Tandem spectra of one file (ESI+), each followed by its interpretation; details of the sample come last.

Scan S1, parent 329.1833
#1 70.0656: 660 <C4H8N+>
#2 72.0812: 555 <C4H10N+>
#3 116.0707: 526 <C5H10NO2+>
#4 127.0867: 654 <C6H11N2O+>
#5 141.1023: 206 <C7H13N2O+ loss of C7H12N2O4>
#6 155.0817: 485 <C7H11N2O2+ loss of C7H14N2O3>
#7 169.0971: 149 <C8H13N2O2+ loss of C6H12N2O3>
#8 173.0924: 142 <C7H13N2O3+ loss of C7H12N2O2>
#9 186.1239: 999 <C8H16N3O2+ loss of C6H9NO3>
#10 214.1186: 230 <C9H16N3O3+ loss of C5H9NO2>
Best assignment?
Ion formula probably C14H25N4O5+. A better scan would help confirm this. RT 0.7 min.

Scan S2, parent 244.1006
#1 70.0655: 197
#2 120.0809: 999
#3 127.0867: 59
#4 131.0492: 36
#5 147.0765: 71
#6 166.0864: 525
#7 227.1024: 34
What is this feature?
Ranked ion formulas (unconfirmed): C11H18NO3S+ (score 0.63, explains 70%). If right, neutral C11H17NO3S, [M+H]+. Under C11H18NO3S+: main product ions: 166.0864 C9H12NO2+, 120.0809 C8H10N+, 70.0655 C4H8N+. RT 0.7 min.

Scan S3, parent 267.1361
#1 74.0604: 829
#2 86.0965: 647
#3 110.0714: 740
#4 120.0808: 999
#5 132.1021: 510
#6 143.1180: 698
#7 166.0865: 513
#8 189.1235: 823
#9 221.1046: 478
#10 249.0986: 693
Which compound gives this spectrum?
Small ions: 166.0865 C9H12NO2+, 143.1180 C7H15N2O+, 132.1021 C6H14NO2+, 120.0808 C8H10N+, 110.0714 C5H8N3+, 86.0965 C5H12N+, 74.0604 C3H8NO+. RT 0.8 min.

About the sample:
Organism: Bacteroides thetaiotaomicron
Mass spectrometer: Q Exactive
Preparation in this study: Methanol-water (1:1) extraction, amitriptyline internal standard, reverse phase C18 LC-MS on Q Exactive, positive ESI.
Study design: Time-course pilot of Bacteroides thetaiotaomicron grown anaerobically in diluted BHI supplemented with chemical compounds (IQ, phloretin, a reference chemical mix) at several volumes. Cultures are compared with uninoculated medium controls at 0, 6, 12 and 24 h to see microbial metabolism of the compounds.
Setting: anaerobic
Method: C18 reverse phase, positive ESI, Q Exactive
Time: 6 h
Material: culture supernatant
Medium: diluted BHI
Treatment: reference chemical mix
Dose: 100 uL
Extract: methanol-water (1:1)
Strain: VPI-5482
Dataset: Bacteroides thetaiotaomicron
